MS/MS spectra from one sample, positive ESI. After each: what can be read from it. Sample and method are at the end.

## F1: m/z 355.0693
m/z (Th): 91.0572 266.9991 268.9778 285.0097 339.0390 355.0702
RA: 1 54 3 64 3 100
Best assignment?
Reads as siloxane background ion. Confidence 0.95. RT 20.4 min.

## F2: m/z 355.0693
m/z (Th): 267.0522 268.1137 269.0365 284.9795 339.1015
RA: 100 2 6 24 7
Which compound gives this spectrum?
Reads as siloxane background ion. This scan alone may not settle the call. Confidence 0.93. RT 20.4 min.

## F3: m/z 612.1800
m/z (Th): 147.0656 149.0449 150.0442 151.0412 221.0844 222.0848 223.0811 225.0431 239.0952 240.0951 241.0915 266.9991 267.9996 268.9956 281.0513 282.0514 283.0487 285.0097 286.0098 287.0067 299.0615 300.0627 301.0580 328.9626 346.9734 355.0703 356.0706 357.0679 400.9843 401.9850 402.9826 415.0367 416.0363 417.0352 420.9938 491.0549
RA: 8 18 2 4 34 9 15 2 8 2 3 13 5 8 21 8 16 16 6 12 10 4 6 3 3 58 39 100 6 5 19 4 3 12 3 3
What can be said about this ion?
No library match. No formula scored well. Low-mass fragments fit 149.0449 C5H9O5+, 147.0656 C6H11O4+. RT 20.6 min.

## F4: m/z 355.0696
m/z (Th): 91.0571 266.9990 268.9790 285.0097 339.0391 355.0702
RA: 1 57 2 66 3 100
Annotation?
Reads as siloxane background ion. Confidence 0.95. RT 20.6 min.

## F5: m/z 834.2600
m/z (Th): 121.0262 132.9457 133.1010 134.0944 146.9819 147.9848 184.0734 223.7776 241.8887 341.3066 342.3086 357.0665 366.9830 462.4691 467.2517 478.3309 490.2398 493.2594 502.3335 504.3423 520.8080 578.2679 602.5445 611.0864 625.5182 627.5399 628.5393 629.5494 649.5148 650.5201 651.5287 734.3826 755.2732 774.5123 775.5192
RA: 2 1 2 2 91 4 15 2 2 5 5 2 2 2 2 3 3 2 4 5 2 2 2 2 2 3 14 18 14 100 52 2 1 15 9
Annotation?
Reads as siloxane background ion. This scan alone may not settle the call. Confidence 0.93. RT 20.8 min.

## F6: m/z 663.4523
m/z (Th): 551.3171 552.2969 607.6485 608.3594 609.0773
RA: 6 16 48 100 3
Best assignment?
Composition C42H64O4P+; not identified further. This scan alone may not settle the call. Much of the strong signal is not assigned to this ion. RT 21.1 min.

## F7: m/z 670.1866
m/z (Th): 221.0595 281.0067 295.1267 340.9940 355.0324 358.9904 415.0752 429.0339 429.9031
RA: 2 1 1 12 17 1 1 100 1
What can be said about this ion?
Reads as siloxane background ion. This scan alone may not settle the call. Confidence 0.93. RT 21.2 min.

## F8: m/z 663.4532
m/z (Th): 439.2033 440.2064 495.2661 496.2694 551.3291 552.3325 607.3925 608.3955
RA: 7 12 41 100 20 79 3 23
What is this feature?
Tentatively Tris(2,4-di-tert-butylphenyl)phosphate, CC(C)(C)c1ccc(OP(=O)(Oc2ccc(C(C)(C)C)cc2C(C)(C)C)Oc2ccc(C(C)(C)C)cc2C(C)(C)C)c(C(C)(C)C)c1 (C42H63O4P, [M+H]+). RT 21.2 min.

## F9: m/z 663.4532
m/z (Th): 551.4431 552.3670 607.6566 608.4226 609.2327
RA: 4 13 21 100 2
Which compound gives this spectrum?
Composition C42H64O4P+; not identified further. This scan alone may not settle the call. RT 21.3 min.

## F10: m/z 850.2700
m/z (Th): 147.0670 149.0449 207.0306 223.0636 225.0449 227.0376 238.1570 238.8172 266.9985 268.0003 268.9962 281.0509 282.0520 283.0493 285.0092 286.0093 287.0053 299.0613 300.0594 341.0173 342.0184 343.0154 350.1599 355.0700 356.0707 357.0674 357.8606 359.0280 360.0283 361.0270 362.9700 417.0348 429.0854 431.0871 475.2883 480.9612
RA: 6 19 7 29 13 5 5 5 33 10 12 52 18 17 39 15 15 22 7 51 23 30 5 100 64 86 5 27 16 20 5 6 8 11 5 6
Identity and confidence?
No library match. No formula scored well. Low-mass fragments fit 149.0449 C5H9O5+, 147.0670 C7H7N4+. RT 21.3 min.

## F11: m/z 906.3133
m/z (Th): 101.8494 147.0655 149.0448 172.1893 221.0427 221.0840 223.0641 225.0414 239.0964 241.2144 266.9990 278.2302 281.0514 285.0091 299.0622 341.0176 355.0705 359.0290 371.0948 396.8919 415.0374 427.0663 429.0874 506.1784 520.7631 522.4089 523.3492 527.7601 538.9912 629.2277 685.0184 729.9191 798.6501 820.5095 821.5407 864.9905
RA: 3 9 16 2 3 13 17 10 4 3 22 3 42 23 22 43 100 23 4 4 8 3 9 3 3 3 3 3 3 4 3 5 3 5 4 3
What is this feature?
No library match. No formula scored well. Low-mass fragments fit 149.0448 C5H9O5+, 147.0655 C6H11O4+. RT 21.4 min.

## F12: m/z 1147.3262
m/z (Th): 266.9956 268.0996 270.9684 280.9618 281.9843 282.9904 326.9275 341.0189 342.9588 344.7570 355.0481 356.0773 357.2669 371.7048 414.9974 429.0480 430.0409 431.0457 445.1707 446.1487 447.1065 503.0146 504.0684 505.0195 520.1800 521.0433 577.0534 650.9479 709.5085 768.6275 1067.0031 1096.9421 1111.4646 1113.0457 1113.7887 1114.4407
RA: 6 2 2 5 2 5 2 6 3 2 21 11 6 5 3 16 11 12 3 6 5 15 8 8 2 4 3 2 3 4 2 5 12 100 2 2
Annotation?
Tentative composition C54H60NaO26+. Much of the strong signal is not assigned to this ion. RT 21.4 min.

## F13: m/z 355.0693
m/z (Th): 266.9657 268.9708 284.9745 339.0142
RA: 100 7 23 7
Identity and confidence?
Reads as inorganic or metal-containing ion. Confidence 0.65. RT 21.5 min.

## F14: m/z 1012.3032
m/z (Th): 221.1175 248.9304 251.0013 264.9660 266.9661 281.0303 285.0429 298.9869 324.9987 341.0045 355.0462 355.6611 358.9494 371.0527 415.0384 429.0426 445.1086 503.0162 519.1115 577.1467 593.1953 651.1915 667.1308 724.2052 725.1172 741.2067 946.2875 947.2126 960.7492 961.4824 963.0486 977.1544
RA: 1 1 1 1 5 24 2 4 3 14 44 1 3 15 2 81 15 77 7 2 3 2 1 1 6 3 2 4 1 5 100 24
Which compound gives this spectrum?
Reads as siloxane background ion. This scan alone may not settle the call. Confidence 0.93. RT 21.5 min.

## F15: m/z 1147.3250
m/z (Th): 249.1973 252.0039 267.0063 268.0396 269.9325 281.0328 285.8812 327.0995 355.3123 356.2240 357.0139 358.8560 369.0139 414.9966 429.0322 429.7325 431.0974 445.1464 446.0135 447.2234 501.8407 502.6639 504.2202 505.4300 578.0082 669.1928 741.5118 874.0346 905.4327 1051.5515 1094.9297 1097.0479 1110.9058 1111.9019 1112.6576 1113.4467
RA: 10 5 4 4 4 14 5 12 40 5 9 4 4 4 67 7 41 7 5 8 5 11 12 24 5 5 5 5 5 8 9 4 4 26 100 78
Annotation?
Tentative composition C54H60NaO26+. Much of the strong signal is not assigned to this ion. RT 21.6 min.

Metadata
Mass spectrometer: LTQ Velos ETD
Method: lipidomics LC-MS/MS positive mode
Run type: pooled QC
Project: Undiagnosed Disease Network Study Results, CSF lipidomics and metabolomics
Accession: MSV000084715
